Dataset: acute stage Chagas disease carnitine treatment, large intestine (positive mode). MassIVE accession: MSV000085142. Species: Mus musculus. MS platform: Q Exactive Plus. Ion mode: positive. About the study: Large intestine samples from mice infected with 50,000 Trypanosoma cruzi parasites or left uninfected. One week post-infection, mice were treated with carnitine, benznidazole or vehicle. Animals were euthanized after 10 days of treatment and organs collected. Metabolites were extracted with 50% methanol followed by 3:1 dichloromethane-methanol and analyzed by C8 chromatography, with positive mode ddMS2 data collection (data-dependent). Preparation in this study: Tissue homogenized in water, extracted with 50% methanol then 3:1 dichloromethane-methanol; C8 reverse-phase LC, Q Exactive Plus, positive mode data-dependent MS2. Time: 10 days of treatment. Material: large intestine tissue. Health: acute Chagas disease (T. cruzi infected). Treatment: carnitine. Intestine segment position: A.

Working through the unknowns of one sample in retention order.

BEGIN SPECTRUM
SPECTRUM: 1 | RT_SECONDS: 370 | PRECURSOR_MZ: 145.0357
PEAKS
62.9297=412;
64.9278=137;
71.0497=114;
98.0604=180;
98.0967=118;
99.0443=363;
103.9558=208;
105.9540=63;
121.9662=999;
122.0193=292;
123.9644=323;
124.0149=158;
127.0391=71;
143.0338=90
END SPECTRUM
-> Reads as inorganic or metal-containing ion. This scan alone may not settle the call. Estimated probability 0.78.

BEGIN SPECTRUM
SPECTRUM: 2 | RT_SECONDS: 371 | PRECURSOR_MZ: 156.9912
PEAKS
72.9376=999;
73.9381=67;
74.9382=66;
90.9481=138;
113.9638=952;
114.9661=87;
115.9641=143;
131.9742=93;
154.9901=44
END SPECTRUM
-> Reads as inorganic or metal-containing ion. Estimated probability 0.80.

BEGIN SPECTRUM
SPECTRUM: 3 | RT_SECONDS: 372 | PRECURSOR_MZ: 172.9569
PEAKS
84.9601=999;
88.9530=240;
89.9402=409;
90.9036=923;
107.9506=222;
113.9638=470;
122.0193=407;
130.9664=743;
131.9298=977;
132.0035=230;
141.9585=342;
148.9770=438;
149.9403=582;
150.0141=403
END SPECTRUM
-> Reads as inorganic or metal-containing ion. Estimated probability 0.80.

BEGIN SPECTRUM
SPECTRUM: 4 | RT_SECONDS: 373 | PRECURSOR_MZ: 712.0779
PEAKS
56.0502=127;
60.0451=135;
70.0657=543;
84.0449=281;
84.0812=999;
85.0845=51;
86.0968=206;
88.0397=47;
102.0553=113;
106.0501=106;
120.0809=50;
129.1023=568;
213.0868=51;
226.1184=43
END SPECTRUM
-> Fragments with one fitting formula: 106.0501 C3H8NO3+, 102.0553 C4H8NO2+, 86.0968 C5H12N+, 84.0812 C5H10N+, 84.0449 C4H6NO+, 70.0657 C4H8N+, 60.0451 C2H6NO+, 56.0502 C3H6N+.

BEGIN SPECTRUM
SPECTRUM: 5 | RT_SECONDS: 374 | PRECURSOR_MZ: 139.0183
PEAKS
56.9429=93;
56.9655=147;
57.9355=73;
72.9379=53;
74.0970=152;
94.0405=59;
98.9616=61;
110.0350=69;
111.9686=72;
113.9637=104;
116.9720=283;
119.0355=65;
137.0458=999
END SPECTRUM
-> Reads as inorganic or metal-containing ion. This scan alone may not settle the call. Estimated probability 0.78.

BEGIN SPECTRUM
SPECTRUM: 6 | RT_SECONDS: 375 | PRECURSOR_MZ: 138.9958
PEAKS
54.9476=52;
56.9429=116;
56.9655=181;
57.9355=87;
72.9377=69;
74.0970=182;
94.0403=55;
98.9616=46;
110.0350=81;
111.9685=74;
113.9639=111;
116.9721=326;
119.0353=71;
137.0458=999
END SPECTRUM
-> Reads as inorganic or metal-containing ion. This scan alone may not settle the call. Estimated probability 0.78.

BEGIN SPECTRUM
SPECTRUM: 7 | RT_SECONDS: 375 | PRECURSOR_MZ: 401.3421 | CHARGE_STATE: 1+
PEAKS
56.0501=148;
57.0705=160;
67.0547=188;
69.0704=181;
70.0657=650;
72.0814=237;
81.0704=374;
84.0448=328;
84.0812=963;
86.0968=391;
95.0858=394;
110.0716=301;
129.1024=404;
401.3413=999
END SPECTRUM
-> Fragments with one fitting formula: 95.0858 C7H11+, 86.0968 C5H12N+, 84.0812 C5H10N+, 84.0448 C4H6NO+, 81.0704 C6H9+, 72.0814 C4H10N+, 70.0657 C4H8N+, 69.0704 C5H9+, 67.0547 C5H7+, 57.0705 C4H9+, 56.0501 C3H6N+.

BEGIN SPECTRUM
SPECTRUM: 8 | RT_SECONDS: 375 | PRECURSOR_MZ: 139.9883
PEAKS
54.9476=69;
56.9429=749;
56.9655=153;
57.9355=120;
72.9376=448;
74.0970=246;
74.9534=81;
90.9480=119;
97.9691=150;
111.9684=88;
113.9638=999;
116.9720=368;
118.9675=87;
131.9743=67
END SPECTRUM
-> Reads as inorganic or metal-containing ion. Estimated probability 0.80.

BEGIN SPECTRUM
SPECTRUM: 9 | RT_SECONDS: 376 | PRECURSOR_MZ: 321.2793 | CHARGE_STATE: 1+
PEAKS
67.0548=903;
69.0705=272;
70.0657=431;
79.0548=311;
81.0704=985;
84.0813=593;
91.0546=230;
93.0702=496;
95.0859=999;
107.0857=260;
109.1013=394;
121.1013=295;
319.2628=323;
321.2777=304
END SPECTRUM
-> Fragments with one fitting formula: 121.1013 C9H13+, 109.1013 C8H13+, 107.0857 C8H11+, 95.0859 C7H11+, 93.0702 C7H9+, 91.0546 C7H7+, 84.0813 C5H10N+, 81.0704 C6H9+, 79.0548 C6H7+, 70.0657 C4H8N+, 69.0705 C5H9+, 67.0548 C5H7+.

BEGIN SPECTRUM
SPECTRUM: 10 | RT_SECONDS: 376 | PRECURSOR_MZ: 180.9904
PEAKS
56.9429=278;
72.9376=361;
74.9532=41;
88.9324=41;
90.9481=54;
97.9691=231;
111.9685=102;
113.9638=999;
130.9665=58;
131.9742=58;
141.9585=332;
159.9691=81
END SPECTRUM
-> Reads as inorganic or metal-containing ion. Estimated probability 0.80.

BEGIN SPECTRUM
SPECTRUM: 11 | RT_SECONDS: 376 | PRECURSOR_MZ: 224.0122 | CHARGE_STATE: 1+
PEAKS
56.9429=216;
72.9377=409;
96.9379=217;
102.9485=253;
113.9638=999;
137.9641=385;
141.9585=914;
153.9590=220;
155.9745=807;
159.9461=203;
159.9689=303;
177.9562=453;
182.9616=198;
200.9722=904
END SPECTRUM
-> Reads as inorganic or metal-containing ion. Estimated probability 0.80.

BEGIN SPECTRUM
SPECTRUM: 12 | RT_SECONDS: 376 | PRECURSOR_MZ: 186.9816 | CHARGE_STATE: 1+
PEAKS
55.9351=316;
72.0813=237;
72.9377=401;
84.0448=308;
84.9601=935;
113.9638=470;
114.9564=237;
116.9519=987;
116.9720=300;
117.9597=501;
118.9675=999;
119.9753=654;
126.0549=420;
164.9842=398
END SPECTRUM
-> Reads as inorganic or metal-containing ion. Estimated probability 0.80.

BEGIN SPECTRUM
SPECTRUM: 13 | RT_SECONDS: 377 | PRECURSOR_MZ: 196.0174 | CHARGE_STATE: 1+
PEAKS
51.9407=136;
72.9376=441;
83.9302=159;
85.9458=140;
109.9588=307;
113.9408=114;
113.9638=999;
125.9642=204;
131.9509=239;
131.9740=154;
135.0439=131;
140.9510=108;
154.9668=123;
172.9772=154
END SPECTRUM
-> Reads as inorganic or metal-containing ion. Estimated probability 0.80.

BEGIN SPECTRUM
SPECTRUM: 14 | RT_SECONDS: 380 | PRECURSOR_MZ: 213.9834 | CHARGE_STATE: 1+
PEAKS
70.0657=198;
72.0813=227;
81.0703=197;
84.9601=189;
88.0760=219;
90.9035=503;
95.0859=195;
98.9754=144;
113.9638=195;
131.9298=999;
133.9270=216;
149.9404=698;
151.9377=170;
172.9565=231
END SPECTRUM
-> Reads as inorganic or metal-containing ion. This scan alone may not settle the call. Estimated probability 0.78.

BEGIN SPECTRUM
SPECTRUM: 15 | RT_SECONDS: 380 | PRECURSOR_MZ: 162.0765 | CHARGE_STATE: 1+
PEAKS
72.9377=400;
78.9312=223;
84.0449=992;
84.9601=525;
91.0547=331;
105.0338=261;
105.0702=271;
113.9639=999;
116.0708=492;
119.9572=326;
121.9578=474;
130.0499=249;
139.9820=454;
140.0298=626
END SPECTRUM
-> Likely formula C6H11NO4 ([M+H]+, ion C6H12NO4+). Some main peaks are unassigned, so the spectrum may be mixed.
